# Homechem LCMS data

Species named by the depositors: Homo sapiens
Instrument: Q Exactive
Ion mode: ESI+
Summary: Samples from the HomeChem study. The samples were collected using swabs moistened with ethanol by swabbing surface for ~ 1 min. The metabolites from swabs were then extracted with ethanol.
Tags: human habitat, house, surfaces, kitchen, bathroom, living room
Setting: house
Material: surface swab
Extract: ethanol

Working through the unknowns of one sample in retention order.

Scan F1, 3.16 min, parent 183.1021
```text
95.0493 = 71.73 [C6H7O+ (loss of C4H8O2)]
97.0650 = 53.96 [C6H9O+ (loss of C4H6O2)]
98.9843 = 100.00
99.0442 = 52.34 [C5H7O2+ (loss of C5H8O)]
123.0442 = 59.42 [C7H7O2+ (loss of C3H8O)]
123.0806 = 93.51
125.0599 = 58.89 [C7H9O2+ (loss of C3H6O)]
137.0963 = 44.92 [C9H13O+ (loss of CH2O2)]
165.0913 = 63.13 [C10H13O2+ (loss of H2O)]
183.1022 = 44.58 [C10H15O3+ (precursor)]
```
Composition C10H15O3+; not identified further.

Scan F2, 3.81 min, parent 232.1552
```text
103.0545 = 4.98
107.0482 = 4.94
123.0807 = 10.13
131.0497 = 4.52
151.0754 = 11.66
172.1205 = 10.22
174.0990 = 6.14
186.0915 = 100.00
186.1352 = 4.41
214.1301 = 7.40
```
Composition C11H22NO4+; not identified further. This scan alone may not settle the call. Much of the strong signal is not assigned to this ion.

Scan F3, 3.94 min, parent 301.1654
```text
81.0702 = 15.48 [C6H9+]
83.0858 = 100.00 [C6H11+]
111.0806 = 45.63 [C7H11O+ (loss of C8H14O5)]
121.1014 = 13.35
125.0963 = 15.83
157.0863 = 17.41 [C8H13O3+ (loss of C7H12O3)]
175.0967 = 36.18 [C8H15O4+ (loss of C7H10O2)]
181.0650 = 20.30
241.0866 = 19.29
301.1642 = 34.16 [C15H25O6+ (precursor)]
```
Tentative composition C15H25O6+.
